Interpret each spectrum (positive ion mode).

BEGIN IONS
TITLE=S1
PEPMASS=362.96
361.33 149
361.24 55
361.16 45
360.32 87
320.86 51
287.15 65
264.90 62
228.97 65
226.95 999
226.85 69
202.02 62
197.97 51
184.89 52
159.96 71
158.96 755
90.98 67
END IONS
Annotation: Likely inorganic or metal-containing ion. Estimated probability 0.80. Eluted at 616 s.

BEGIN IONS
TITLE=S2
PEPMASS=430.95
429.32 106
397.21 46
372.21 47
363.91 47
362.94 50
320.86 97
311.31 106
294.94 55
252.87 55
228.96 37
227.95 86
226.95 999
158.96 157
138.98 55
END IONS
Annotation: Likely inorganic or metal-containing ion. Estimated probability 0.80. Eluted at 632 s.

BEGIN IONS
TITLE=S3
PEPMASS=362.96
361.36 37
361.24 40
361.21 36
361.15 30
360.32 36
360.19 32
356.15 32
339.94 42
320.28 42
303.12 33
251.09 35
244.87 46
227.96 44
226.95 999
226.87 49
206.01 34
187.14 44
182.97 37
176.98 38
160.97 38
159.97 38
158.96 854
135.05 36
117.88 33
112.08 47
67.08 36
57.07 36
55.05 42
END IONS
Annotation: Likely inorganic or metal-containing ion. Estimated probability 0.80. Eluted at 648 s.

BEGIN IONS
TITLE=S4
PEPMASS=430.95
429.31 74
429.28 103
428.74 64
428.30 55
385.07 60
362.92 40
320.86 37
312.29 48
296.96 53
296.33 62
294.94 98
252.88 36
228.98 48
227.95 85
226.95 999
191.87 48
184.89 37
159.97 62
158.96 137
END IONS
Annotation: Likely inorganic or metal-containing ion. Estimated probability 0.80. Eluted at 666 s.

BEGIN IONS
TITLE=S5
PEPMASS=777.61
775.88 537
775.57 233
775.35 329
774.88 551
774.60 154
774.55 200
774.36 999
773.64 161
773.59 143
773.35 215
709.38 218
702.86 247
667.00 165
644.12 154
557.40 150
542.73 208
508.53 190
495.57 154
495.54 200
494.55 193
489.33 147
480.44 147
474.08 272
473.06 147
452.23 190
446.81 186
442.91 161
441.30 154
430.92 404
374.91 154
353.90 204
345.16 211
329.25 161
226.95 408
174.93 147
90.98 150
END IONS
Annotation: Ion formula probably C42H86N2O8P+. Eluted at 679 s.

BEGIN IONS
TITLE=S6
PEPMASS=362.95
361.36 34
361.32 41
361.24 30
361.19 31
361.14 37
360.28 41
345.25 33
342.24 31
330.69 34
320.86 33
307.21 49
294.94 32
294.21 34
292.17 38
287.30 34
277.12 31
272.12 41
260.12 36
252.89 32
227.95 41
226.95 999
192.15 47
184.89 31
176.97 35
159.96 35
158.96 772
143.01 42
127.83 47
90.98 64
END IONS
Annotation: Likely inorganic or metal-containing ion. Estimated probability 0.80. Eluted at 680 s.

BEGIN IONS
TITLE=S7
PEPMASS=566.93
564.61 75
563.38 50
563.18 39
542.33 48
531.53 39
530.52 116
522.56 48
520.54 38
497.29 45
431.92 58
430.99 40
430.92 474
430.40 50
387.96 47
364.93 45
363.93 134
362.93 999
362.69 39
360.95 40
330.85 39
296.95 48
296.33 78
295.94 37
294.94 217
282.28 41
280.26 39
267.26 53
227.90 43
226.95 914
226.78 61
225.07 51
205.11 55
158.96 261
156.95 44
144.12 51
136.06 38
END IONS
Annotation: Likely inorganic or metal-containing ion. Estimated probability 0.80. Eluted at 688 s.

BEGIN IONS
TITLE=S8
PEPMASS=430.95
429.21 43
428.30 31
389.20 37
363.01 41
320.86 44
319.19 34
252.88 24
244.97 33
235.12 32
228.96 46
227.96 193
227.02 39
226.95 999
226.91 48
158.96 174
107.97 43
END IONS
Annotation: Likely inorganic or metal-containing ion. Estimated probability 0.80. Eluted at 698 s.

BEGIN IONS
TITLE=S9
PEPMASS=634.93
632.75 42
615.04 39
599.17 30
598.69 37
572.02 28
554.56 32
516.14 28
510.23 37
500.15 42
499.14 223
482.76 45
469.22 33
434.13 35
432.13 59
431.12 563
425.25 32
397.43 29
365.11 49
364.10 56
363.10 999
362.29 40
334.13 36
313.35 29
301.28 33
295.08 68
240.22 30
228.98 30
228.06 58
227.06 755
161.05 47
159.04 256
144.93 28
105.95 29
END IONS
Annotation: Likely inorganic or metal-containing ion. This scan alone may not settle the call. Estimated probability 0.73. Eluted at 710 s.

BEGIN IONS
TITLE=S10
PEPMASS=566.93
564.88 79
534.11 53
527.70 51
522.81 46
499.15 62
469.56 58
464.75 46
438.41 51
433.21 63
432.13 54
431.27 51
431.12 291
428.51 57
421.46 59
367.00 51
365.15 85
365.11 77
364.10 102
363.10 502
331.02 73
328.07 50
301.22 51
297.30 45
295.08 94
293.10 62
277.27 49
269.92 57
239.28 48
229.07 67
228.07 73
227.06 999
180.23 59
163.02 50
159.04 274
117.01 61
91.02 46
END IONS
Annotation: Likely inorganic or metal-containing ion. This scan alone may not settle the call. Estimated probability 0.62. Eluted at 720 s.

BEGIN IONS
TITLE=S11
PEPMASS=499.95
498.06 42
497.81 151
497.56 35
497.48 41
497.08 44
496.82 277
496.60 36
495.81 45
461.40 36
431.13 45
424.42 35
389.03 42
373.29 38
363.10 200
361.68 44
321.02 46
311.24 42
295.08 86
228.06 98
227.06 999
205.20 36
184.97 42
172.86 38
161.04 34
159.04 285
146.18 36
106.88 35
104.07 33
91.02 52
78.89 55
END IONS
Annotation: Likely inorganic or metal-containing ion. This scan alone may not settle the call. Estimated probability 0.71. Eluted at 728 s.

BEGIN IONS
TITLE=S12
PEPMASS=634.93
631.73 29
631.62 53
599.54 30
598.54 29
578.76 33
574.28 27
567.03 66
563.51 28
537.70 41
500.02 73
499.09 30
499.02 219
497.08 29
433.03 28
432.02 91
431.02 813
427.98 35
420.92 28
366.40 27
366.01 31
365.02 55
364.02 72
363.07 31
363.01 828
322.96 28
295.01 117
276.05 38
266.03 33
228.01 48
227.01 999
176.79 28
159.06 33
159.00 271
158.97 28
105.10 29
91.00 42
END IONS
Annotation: Likely inorganic or metal-containing ion. This scan alone may not settle the call. Estimated probability 0.73. Eluted at 740 s.

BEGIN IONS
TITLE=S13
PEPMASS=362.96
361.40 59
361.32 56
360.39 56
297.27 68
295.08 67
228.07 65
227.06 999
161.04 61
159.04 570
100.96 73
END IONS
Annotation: Likely inorganic or metal-containing ion. This scan alone may not settle the call. Estimated probability 0.73. Eluted at 743 s.

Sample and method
Source: Cyanobacteria
Mass spectrometer: maXis
Preparation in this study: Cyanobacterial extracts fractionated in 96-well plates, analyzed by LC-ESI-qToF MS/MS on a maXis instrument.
Method: LC-ESI-qToF MS/MS, maXis
Data set: Cyanobacteria
